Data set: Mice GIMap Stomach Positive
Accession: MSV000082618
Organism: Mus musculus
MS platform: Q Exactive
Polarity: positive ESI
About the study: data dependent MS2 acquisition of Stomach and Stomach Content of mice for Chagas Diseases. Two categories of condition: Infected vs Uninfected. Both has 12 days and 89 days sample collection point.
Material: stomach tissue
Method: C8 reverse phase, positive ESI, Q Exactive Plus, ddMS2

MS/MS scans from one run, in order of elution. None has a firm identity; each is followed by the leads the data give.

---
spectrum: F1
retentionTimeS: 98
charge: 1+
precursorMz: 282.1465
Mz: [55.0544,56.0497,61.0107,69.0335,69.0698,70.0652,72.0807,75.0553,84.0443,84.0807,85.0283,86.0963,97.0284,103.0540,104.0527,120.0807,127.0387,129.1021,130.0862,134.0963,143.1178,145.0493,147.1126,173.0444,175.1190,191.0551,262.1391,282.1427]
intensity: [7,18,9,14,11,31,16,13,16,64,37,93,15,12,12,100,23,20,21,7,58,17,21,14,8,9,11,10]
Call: Fragments with one fitting formula: 147.1126 C6H15N2O2+, 145.0493 C6H9O4+, 143.1178 C7H15N2O+, 134.0963 C9H12N+, 130.0862 C6H12NO2+, 129.1021 C6H13N2O+, 127.0387 C6H7O3+, 120.0807 C8H10N+, 103.0540 C8H7+, 97.0284 C5H5O2+, 86.0963 C5H12N+, 85.0283 C4H5O2+, 84.0807 C5H10N+, 84.0443 C4H6NO+, 75.0553 C2H7N2O+, 72.0807 C4H10N+, 70.0652 C4H8N+, 69.0698 C5H9+, 69.0335 C4H5O+, 56.0497 C3H6N+, 55.0544 C4H7+. Candidate ion formulas, none certain: C11H25NO5P+ 0.11.

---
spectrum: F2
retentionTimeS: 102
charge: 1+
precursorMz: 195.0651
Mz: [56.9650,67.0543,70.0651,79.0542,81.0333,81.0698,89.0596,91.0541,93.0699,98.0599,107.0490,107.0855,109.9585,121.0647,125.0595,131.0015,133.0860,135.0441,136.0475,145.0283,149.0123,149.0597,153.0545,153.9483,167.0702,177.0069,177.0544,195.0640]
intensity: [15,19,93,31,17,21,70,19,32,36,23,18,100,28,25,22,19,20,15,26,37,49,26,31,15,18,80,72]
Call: Mass differences fit H2O to 177.0544, C2H2O to 153.0545, CH2O2 to 149.0597, C2H2O3 to 121.0647. Fragments with one fitting formula: 167.0702 C9H11O3+, 153.0545 C8H9O3+, 133.0860 C6H13O3+, 125.0595 C7H9O2+, 121.0647 C8H9O+, 107.0855 C8H11+, 107.0490 C7H7O+, 93.0699 C7H9+, 91.0541 C7H7+, 89.0596 C4H9O2+, 81.0698 C6H9+, 81.0333 C5H5O+, 79.0542 C6H7+, 67.0543 C5H7+.

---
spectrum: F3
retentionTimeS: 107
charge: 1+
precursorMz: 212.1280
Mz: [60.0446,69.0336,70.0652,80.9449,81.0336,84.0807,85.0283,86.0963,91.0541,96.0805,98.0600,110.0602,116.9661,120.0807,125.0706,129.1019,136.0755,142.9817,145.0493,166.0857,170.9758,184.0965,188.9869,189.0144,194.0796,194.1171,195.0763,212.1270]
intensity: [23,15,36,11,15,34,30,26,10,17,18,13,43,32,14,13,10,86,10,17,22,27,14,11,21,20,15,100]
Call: Mass differences fit H2O to 194.1171, C2H4 to 184.0965, C2H6O to 166.0857. Fragments with one fitting formula: 136.0755 C8H10NO+, 120.0807 C8H10N+, 110.0602 C6H8NO+, 98.0600 C5H8NO+, 96.0805 C6H10N+, 91.0541 C7H7+, 86.0963 C5H12N+, 85.0283 C4H5O2+, 84.0807 C5H10N+, 81.0336 C5H5O+, 70.0652 C4H8N+, 69.0336 C4H5O+, 60.0446 C2H6NO+.

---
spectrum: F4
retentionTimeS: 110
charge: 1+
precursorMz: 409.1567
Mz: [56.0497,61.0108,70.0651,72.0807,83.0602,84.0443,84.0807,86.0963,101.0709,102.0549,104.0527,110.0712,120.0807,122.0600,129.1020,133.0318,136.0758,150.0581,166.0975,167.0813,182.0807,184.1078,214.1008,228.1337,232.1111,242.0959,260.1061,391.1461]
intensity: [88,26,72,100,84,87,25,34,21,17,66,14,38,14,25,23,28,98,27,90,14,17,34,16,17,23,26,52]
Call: [M+H]+ of C15H28N4O5S2; probably Gln-Met-Met, CSCCC(NC(=O)C(CCSC)NC(=O)C(N)CCC(N)=O)C(=O)O or a near isomer.
Possible structures for C15H28N4O5S2 [M+H]+ (probability): Gln-Met-Met, CSCCC(NC(=O)C(CCSC)NC(=O)C(N)CCC(N)=O)C(=O)O (0.70); Met-Gln-Met, CSCCC(N)C(=O)NC(CCC(N)=O)C(=O)NC(CCSC)C(=O)O (0.06); not listed (0.24)
Peak formulas, by exact mass: 391.1461: C15H27N4O4S2+ (loss of H2O); 260.1061: C10H18N3O3S+; 242.0959: C10H16N3O2S+; 232.1111: C9H18N3O2S+; 228.1337: C10H18N3O3+; 214.1008: C9H16N3OS+; 184.1078: C8H14N3O2+; 182.0807: C9H12NO3+; 167.0813: C8H11N2O2+; 166.0975: C8H12N3O+; 150.0581: C5H12NO2S+; 136.0758: C8H10NO+; 133.0318: C5H9O2S+; 129.1020: C6H13N2O+; 122.0600: C7H8NO+; 120.0807: C8H10N+; 110.0712: C5H8N3+; 104.0527: C4H10NS+; 102.0549: C4H8NO2+; 101.0709: C4H9N2O+; 86.0963: C5H12N+; 84.0807: C5H10N+; 84.0443: C4H6NO+; 83.0602: C4H7N2+; 72.0807: C4H10N+; 70.0651: C4H8N+; 61.0108: C2H5S+; 56.0497: C3H6N+

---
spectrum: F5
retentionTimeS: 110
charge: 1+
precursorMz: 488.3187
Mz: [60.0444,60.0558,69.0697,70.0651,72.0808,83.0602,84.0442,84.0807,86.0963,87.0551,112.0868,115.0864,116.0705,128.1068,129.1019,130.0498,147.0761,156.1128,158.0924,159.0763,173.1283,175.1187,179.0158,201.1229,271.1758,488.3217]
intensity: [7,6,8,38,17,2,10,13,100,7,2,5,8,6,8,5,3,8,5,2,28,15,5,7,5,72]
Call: Fragments with one fitting formula: 173.1283 C8H17N2O2+, 156.1128 C7H14N3O+, 130.0498 C5H8NO3+, 129.1019 C6H13N2O+, 128.1068 C7H14NO+, 116.0705 C5H10NO2+, 115.0864 C5H11N2O+, 87.0551 C3H7N2O+, 86.0963 C5H12N+, 84.0807 C5H10N+, 84.0442 C4H6NO+, 72.0808 C4H10N+, 70.0651 C4H8N+, 69.0697 C5H9+, 60.0444 C2H6NO+.

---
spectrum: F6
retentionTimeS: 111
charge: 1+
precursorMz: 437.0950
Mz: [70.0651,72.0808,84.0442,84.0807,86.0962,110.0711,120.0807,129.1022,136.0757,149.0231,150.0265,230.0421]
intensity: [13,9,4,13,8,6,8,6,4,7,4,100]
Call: Tentative composition C20H18N2NaO8+. Another ion of the same compound would help confirm this.
Peak formulas, by exact mass: 230.0421: C10H9NNaO4+; 149.0231: C8H5O3+; 136.0757: C8H10NO+; 120.0807: C8H10N+; 84.0807: C5H10N+; 72.0808: C4H10N+; 70.0651: C4H8N+

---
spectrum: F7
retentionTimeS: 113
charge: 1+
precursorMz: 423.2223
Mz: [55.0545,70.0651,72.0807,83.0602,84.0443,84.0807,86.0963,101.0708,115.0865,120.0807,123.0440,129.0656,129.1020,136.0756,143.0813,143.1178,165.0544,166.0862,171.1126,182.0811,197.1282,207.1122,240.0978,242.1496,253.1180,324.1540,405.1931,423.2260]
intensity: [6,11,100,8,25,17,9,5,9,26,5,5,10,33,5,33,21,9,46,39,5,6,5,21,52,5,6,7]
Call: [M+H]+ of C20H30N4O6; probably CC(NC(=O)C(C)NC(=O)C(N)C(C)C)C(=O)NC(Cc1ccc(O)cc1)C(=O)O or a near isomer. Class: Polypeptides.
Possible structures for C20H30N4O6 [M+H]+ (probability): CC(NC(=O)C(C)NC(=O)C(N)C(C)C)C(=O)NC(Cc1ccc(O)cc1)C(=O)O (0.77); not listed (0.23)
Peak formulas, by exact mass: 423.2260: C20H31N4O6+ (precursor); 324.1540: C15H22N3O5+ (loss of C5H9NO); 253.1180: C12H17N2O4+; 242.1496: C11H20N3O3+; 240.0978: C10H14N3O4+; 207.1122: C11H15N2O2+; 197.1282: C10H17N2O2+; 182.0811: C9H12NO3+; 171.1126: C8H15N2O2+; 166.0862: C9H12NO2+; 165.0544: C9H9O3+; 143.1178: C7H15N2O+; 143.0813: C6H11N2O2+; 136.0756: C8H10NO+; 129.1020: C6H13N2O+; 129.0656: C5H9N2O2+; 123.0440: C7H7O2+; 120.0807: C8H10N+; 115.0865: C5H11N2O+; 101.0708: C4H9N2O+; 86.0963: C5H12N+; 84.0807: C5H10N+; 84.0443: C4H6NO+; 83.0602: C4H7N2+; 72.0807: C4H10N+; 70.0651: C4H8N+; 55.0545: C4H7+

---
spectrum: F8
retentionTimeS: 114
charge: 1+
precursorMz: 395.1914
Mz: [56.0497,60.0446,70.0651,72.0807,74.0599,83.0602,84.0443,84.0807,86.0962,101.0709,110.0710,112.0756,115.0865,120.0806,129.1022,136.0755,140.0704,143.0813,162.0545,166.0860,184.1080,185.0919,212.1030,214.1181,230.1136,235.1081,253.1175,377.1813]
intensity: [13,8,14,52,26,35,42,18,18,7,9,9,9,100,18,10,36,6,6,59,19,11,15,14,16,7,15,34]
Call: [M+H]+ of C18H26N4O6; probably Gln-Thr-Phe, CC(O)C(NC(=O)C(N)CCC(N)=O)C(=O)NC(Cc1ccccc1)C(=O)O or a near isomer. Class: Polypeptides.
Possible structures for C18H26N4O6 [M+H]+ (probability): Gln-Thr-Phe, CC(O)C(NC(=O)C(N)CCC(N)=O)C(=O)NC(Cc1ccccc1)C(=O)O (0.75); not listed (0.25)
Peak formulas, by exact mass: 377.1813: C18H25N4O5+ (loss of H2O); 253.1175: C12H17N2O4+; 235.1081: C12H15N2O3+; 230.1136: C9H16N3O4+; 214.1181: C9H16N3O3+; 212.1030: C9H14N3O3+; 185.0919: C8H13N2O3+; 184.1080: C8H14N3O2+; 166.0860: C9H12NO2+; 162.0545: C9H8NO2+; 143.0813: C6H11N2O2+; 140.0704: C7H10NO2+; 136.0755: C8H10NO+; 129.1022: C6H13N2O+; 120.0806: C8H10N+; 115.0865: C5H11N2O+; 112.0756: C6H10NO+; 110.0710: C5H8N3+; 101.0709: C4H9N2O+; 86.0962: C5H12N+; 84.0807: C5H10N+; 84.0443: C4H6NO+; 83.0602: C4H7N2+; 74.0599: C3H8NO+; 72.0807: C4H10N+; 70.0651: C4H8N+; 60.0446: C2H6NO+; 56.0497: C3H6N+

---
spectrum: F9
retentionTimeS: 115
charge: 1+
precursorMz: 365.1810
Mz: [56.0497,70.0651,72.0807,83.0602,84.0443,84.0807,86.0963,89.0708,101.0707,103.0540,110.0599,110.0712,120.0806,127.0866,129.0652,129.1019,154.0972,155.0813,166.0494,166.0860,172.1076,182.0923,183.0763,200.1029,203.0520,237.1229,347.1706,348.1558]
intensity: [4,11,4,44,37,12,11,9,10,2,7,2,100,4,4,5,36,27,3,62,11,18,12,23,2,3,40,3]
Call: [M+H]+ of C17H24N4O5; probably Gln-Ala-Phe, CC(NC(=O)C(N)CCC(N)=O)C(=O)NC(Cc1ccccc1)C(=O)O or a near isomer. Class: Polypeptides.
Possible structures for C17H24N4O5 [M+H]+ (probability): Gln-Ala-Phe, CC(NC(=O)C(N)CCC(N)=O)C(=O)NC(Cc1ccccc1)C(=O)O (0.74); not listed (0.26)
Peak formulas, by exact mass: 347.1706: C17H23N4O4+ (loss of H2O); 200.1029: C8H14N3O3+; 183.0763: C8H11N2O3+; 182.0923: C8H12N3O2+; 172.1076: C7H14N3O2+; 166.0860: C9H12NO2+; 155.0813: C7H11N2O2+; 154.0972: C7H12N3O+; 129.1019: C6H13N2O+; 120.0806: C8H10N+; 110.0599: C6H8NO+; 101.0707: C4H9N2O+; 89.0708: C3H9N2O+; 86.0963: C5H12N+; 84.0807: C5H10N+; 84.0443: C4H6NO+; 83.0602: C4H7N2+; 70.0651: C4H8N+; 56.0497: C3H6N+

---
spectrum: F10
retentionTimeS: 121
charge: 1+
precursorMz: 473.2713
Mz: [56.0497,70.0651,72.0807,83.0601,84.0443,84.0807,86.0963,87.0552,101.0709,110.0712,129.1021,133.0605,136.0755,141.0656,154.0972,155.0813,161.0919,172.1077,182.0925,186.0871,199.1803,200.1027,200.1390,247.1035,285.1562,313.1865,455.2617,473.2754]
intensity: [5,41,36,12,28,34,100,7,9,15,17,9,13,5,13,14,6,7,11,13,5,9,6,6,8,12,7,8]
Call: Likely formula C20H36N6O7 ([M+H]+, ion C20H37N6O7+). Class: Polypeptides. This scan alone may not settle the call.
Peak formulas, by exact mass: 473.2754: C20H37N6O7+ (precursor); 455.2617: C20H35N6O6+ (loss of H2O); 313.1865: C14H25N4O4+; 285.1562: C12H21N4O4+; 247.1035: C8H15N4O5+; 200.1390: C9H18N3O2+; 200.1027: C8H14N3O3+; 199.1803: C11H23N2O+; 186.0871: C7H12N3O3+; 182.0925: C8H12N3O2+; 172.1077: C7H14N3O2+; 161.0919: C6H13N2O3+; 155.0813: C7H11N2O2+; 154.0972: C7H12N3O+; 141.0656: C6H9N2O2+; 136.0755: C8H10NO+; 133.0605: C4H9N2O3+; 129.1021: C6H13N2O+; 110.0712: C5H8N3+; 101.0709: C4H9N2O+; 87.0552: C3H7N2O+; 86.0963: C5H12N+; 84.0807: C5H10N+; 84.0443: C4H6NO+; 83.0601: C4H7N2+; 72.0807: C4H10N+; 70.0651: C4H8N+; 56.0497: C3H6N+

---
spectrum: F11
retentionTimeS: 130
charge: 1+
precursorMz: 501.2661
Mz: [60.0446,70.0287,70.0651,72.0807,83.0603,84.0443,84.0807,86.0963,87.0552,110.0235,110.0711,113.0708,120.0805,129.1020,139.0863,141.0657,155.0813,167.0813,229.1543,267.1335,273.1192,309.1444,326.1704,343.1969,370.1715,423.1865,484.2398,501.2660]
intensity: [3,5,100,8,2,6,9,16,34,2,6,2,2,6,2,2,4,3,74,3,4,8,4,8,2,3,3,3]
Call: Tentative composition C21H37N6O8+.
Peak formulas, by exact mass: 501.2660: C21H37N6O8+ (precursor); 343.1969: C15H27N4O5+; 326.1704: C15H24N3O5+; 309.1444: C15H21N2O5+; 229.1543: C11H21N2O3+; 129.1020: C6H13N2O+; 110.0711: C5H8N3+; 87.0552: C3H7N2O+; 86.0963: C5H12N+; 84.0807: C5H10N+; 84.0443: C4H6NO+; 72.0807: C4H10N+; 70.0651: C4H8N+; 70.0287: C3H4NO+

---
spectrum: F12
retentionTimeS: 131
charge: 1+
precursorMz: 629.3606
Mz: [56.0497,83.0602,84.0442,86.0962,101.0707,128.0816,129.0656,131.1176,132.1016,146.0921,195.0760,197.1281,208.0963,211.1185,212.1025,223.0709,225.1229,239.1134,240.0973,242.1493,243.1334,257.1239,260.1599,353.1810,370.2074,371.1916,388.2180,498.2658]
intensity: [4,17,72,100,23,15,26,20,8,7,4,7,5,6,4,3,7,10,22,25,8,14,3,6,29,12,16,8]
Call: Likely formula C27H48N8O9 ([M+H]+, ion C27H49N8O9+). Class: Polypeptides.
Peak formulas, by exact mass: 498.2658: C21H36N7O7+; 388.2180: C16H30N5O6+; 371.1916: C16H27N4O6+; 257.1239: C10H17N4O4+; 243.1334: C11H19N2O4+; 242.1493: C11H20N3O3+; 240.0973: C10H14N3O4+; 239.1134: C10H15N4O3+; 225.1229: C11H17N2O3+; 212.1025: C9H14N3O3+; 211.1185: C9H15N4O2+; 208.0963: C11H14NO3+; 197.1281: C10H17N2O2+; 146.0921: C5H12N3O2+; 132.1016: C6H14NO2+; 131.1176: C6H15N2O+; 129.0656: C5H9N2O2+; 128.0816: C5H10N3O+; 101.0707: C4H9N2O+; 86.0962: C5H12N+; 84.0442: C4H6NO+; 83.0602: C4H7N2+

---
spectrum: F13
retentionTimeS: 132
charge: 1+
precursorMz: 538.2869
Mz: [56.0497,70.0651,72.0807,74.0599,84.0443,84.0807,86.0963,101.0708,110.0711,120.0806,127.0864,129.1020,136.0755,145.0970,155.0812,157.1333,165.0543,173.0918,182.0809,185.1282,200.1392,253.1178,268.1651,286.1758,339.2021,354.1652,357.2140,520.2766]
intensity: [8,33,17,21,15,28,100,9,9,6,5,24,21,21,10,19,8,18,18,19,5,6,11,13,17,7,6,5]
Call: Tentative composition C25H40N5O8+.
Peak formulas, by exact mass: 520.2766: C25H38N5O7+ (loss of H2O); 354.1652: C16H24N3O6+; 286.1758: C13H24N3O4+; 268.1651: C13H22N3O3+; 253.1178: C12H17N2O4+; 200.1392: C9H18N3O2+; 185.1282: C9H17N2O2+; 182.0809: C9H12NO3+; 173.0918: C7H13N2O3+; 165.0543: C9H9O3+; 157.1333: C8H17N2O+; 155.0812: C7H11N2O2+; 145.0970: C6H13N2O2+; 136.0755: C8H10NO+; 129.1020: C6H13N2O+; 127.0864: C6H11N2O+; 120.0806: C8H10N+; 110.0711: C5H8N3+; 101.0708: C4H9N2O+; 86.0963: C5H12N+; 84.0807: C5H10N+; 84.0443: C4H6NO+; 74.0599: C3H8NO+; 72.0807: C4H10N+; 70.0651: C4H8N+; 56.0497: C3H6N+

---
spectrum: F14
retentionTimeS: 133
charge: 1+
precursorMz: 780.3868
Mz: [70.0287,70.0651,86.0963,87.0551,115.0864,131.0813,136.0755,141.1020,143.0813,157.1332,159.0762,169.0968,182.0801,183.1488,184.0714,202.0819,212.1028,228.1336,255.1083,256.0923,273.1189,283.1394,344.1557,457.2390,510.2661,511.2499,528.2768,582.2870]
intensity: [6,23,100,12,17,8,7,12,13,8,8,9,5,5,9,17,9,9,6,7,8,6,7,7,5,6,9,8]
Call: Fragments with one fitting formula: 169.0968 C8H13N2O2+, 159.0762 C6H11N2O3+, 157.1332 C8H17N2O+, 143.0813 C6H11N2O2+, 141.1020 C7H13N2O+, 136.0755 C8H10NO+, 131.0813 C5H11N2O2+, 115.0864 C5H11N2O+, 87.0551 C3H7N2O+, 86.0963 C5H12N+, 70.0651 C4H8N+, 70.0287 C3H4NO+.

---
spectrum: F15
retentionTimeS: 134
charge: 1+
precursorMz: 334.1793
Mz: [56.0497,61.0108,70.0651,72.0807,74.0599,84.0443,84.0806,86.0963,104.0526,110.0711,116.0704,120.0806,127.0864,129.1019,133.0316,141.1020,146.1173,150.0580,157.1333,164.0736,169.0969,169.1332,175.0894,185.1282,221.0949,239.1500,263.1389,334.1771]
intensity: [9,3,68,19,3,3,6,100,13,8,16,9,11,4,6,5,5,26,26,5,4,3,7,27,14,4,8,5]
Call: Candidate ion formulas, none certain: C14H28N3O4S+ 0.54; C22H24NO2+ 0.31. The first would be C14H27N3O4S as [M+H]+. If C14H28N3O4S+: assigned ions: 221.0949 C8H17N2O3S+, 185.1282 C9H17N2O2+, 175.0894 C7H15N2OS+, 169.0969 C8H13N2O2+, 164.0736 C6H14NO2S+, 157.1333 C8H17N2O+, 150.0580 C5H12NO2S+, 146.1173 C7H16NO2+, 141.1020 C7H13N2O+, 133.0316 C5H9O2S+, 127.0864 C6H11N2O+, 120.0806 C8H10N+, 116.0704 C5H10NO2+, 110.0711 C5H8N3+, 104.0526 C4H10NS+, 86.0963 C5H12N+, 84.0806 C5H10N+, 72.0807 C4H10N+, 70.0651 C4H8N+, 56.0497 C3H6N+.
